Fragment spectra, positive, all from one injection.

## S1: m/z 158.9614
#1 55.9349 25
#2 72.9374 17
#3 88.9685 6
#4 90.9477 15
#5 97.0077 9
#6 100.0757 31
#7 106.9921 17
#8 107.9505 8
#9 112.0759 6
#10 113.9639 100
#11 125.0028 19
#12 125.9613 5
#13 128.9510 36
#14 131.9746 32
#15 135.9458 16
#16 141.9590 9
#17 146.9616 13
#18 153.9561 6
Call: Likely inorganic or metal-containing ion. It comes off at 0.7 min.

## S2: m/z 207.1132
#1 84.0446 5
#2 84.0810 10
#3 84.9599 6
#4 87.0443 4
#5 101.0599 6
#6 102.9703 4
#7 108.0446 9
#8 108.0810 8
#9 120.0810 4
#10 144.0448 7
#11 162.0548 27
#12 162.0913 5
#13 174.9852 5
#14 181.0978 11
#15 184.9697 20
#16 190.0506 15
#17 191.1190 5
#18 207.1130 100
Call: Best ion formula, uncertain: C11H15N2O2+. It comes off at 0.7 min.
Peak formulas, by exact mass: 84.0446 C4H6NO+ | 84.0810 C5H10N+ | 87.0443 C4H7O2+ | 101.0599 C5H9O2+ | 108.0446 C6H6NO+ (loss of C5H9NO) | 108.0810 C7H10N+ (loss of C4H5NO2) | 120.0810 C8H10N+ (loss of C3H5NO2) | 144.0448 C9H6NO+ (loss of C2H9NO) | 162.0548 C9H8NO2+ (loss of C2H7N) | 162.0913 C10H12NO+ (loss of CH3NO) | 181.0978 C9H13N2O2+ (loss of C2H2) | 207.1130 C11H15N2O2+ (precursor)

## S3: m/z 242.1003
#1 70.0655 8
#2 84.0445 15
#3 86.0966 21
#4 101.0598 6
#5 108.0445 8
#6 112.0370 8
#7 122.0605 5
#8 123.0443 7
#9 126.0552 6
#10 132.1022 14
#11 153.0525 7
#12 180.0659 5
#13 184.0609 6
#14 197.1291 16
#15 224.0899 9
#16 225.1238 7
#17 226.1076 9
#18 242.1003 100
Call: Likely formula C9H17NO5 ([M+Na]+, ion C9H17NNaO5+). It comes off at 0.7 min.
Possible structures for C9H17NO5 [M+Na]+ (probability): pantothenic acid, CC(C)(CO)C(O)C(=O)NCCC(=O)O 0.27 | not listed 0.73
Peak formulas, by exact mass: 70.0655 C4H8N+ | 84.0445 C4H6NO+ | 86.0966 C5H12N+ | 101.0598 C5H9O2+ | 108.0445 C6H6NO+ | 112.0370 C3H7NNaO2+ | 122.0605 C7H8NO+ | 123.0443 C7H7O2+ | 126.0552 C6H8NO2+ | 132.1022 C6H14NO2+ | 153.0525 C6H10NaO3+ (loss of C3H7NO2) | 224.0899 C9H15NNaO4+ (loss of H2O) | 242.1003 C9H17NNaO5+ (precursor)

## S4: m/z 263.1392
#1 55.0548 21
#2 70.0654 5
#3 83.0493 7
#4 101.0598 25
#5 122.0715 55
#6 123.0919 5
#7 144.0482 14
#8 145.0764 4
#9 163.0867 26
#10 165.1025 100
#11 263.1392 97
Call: Composition C14H19N2O3+; not identified further. A better scan would help confirm this. It comes off at 0.7 min.
Peak formulas, by exact mass: 55.0548 C4H7+ | 70.0654 C4H8N+ | 83.0493 C5H7O+ | 101.0598 C5H9O2+ | 123.0919 C7H11N2+ | 145.0764 C9H9N2+ | 163.0867 C9H11N2O+ | 165.1025 C9H13N2O+ (loss of C5H6O2) | 263.1392 C14H19N2O3+ (precursor)

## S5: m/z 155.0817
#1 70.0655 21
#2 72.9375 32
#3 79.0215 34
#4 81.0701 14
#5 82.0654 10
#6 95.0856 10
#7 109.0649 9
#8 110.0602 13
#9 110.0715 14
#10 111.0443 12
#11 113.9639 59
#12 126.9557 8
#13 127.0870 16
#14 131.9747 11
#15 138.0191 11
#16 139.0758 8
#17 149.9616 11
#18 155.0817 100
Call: Likely formula C7H10N2O2 ([M+H]+, ion C7H11N2O2+). It comes off at 0.7 min.

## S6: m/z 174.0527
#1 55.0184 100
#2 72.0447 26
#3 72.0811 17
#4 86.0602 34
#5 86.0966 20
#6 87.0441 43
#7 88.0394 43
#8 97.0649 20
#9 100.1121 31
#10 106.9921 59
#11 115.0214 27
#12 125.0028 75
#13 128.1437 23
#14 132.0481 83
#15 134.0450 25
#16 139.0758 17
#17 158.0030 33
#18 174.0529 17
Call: Composition C8H9NNaO2+; not identified further. This ion alone may not settle the call. It comes off at 0.8 min.

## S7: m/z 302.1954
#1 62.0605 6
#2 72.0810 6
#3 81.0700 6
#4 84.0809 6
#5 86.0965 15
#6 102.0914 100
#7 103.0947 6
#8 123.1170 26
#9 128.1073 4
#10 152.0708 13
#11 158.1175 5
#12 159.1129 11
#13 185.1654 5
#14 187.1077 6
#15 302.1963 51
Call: Likely formula C15H27NO5 ([M+H]+, ion C15H28NO5+). It comes off at 0.7 min.
Peak formulas, by exact mass: 62.0605 C2H8NO+ | 72.0810 C4H10N+ | 81.0700 C6H9+ | 84.0809 C5H10N+ | 86.0965 C5H12N+ | 102.0914 C5H12NO+ | 123.1170 C9H15+ | 128.1073 C7H14NO+ | 152.0708 C8H10NO2+ | 158.1175 C8H16NO2+ | 302.1963 C15H28NO5+ (precursor)

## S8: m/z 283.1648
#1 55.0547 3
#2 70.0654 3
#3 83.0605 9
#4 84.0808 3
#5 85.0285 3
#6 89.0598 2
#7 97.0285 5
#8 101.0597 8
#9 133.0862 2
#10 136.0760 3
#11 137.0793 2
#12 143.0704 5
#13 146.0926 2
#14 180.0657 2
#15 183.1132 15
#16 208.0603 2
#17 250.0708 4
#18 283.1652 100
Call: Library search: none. Formula candidates: C14H23N2O4+ (83% of fragment height). If right, neutral C14H22N2O4, [M+H]+. Assuming C14H23N2O4+: fragment formulas: 183.1132 C9H15N2O2+, 180.0657 C9H10NO3+, 143.0704 C7H11O3+, 136.0760 C8H10NO+, 101.0597 C5H9O2+, 97.0285 C5H5O2+, 85.0285 C4H5O2+, 84.0808 C5H10N+, 83.0605 C4H7N2+, 70.0654 C4H8N+, 55.0547 C4H7+. It comes off at 0.7 min.

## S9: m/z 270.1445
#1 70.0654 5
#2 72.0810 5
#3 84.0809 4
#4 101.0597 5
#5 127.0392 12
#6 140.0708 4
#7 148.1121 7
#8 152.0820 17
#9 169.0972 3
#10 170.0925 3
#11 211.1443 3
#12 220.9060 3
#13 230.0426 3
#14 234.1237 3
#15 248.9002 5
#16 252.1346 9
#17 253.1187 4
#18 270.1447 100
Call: Best ion formula, uncertain: C12H20N3O4+. A better scan would help confirm this. It comes off at 0.7 min.
Peak formulas, by exact mass: 70.0654 C4H8N+ | 72.0810 C4H10N+ | 84.0809 C5H10N+ | 101.0597 C5H9O2+ | 127.0392 C6H7O3+ | 140.0708 C7H10NO2+ | 148.1121 C10H14N+ | 152.0820 C7H10N3O+ | 169.0972 C8H13N2O2+ | 170.0925 C7H12N3O2+ | 211.1443 C11H19N2O2+ (loss of CHNO2) | 234.1237 C12H16N3O2+ (loss of 2 H2O) | 252.1346 C12H18N3O3+ (loss of H2O) | 253.1187 C12H17N2O4+ (loss of NH3) | 270.1447 C12H20N3O4+ (precursor)

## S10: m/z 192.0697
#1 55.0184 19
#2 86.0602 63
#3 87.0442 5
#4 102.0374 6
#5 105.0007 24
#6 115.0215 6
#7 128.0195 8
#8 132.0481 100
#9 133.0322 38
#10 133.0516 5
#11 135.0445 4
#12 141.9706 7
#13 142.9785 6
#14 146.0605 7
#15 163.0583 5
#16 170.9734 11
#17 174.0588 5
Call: [M+H]+ of C7H13NO3S, probably 3-(2-acetamidoethylsulfanyl)propanoic acid, CC(=O)NCCSCCC(=O)O. Likely class: Carboxylic acids and derivatives. It comes off at 0.8 min.
Possible structures for C7H13NO3S [M+H]+ (probability): 3-(2-acetamidoethylsulfanyl)propanoic acid, CC(=O)NCCSCCC(=O)O 0.72 | not listed 0.28
Peak formulas, by exact mass: 55.0184 C3H3O+ | 86.0602 C4H8NO+ (piece *CCNC(C)=O) | 87.0442 C4H7O2+ | 102.0374 C4H8NS+ (loss of C3H6O3) | 105.0007 C3H5O2S+ (loss of C4H9NO) | 115.0215 C5H7OS+ (loss of C2H7NO2) | 132.0481 C5H10NOS+ (piece *CSCCNC(C)=O) | 133.0322 C5H9O2S+ (piece *CCSCCC(=O)O) | 174.0588 C7H12NO2S+ (loss of H2O)

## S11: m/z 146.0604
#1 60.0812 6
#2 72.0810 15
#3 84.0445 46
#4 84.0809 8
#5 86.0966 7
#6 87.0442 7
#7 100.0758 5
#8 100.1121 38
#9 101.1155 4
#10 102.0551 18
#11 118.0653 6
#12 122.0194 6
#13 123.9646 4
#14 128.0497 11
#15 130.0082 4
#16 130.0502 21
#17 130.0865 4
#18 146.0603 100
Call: Composition C9H8NO+; not identified further. It comes off at 0.8 min.

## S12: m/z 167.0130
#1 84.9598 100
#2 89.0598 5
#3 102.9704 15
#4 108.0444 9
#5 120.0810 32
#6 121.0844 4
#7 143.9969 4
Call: Likely calcium adduct ion: CaC5H7N2O2+. It comes off at 0.7 min.

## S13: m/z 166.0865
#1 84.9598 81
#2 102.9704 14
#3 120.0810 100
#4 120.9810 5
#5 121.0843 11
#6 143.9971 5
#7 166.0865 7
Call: [M+H]+ of C9H11NO2, probably Phenylalanine, NC(Cc1ccccc1)C(=O)O. Some main peaks are unassigned, so the spectrum may be mixed. It comes off at 0.7 min.

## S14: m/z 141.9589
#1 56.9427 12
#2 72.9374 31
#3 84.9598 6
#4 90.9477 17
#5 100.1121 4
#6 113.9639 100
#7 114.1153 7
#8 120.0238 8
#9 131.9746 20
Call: Likely inorganic or metal-containing ion. It comes off at 0.8 min.

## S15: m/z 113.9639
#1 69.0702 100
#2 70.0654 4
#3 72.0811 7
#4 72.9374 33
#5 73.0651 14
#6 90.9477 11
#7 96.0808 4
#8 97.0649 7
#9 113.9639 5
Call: Likely iron adduct ion: FeC2H4NO+. A better scan would help confirm this. It comes off at 0.8 min.

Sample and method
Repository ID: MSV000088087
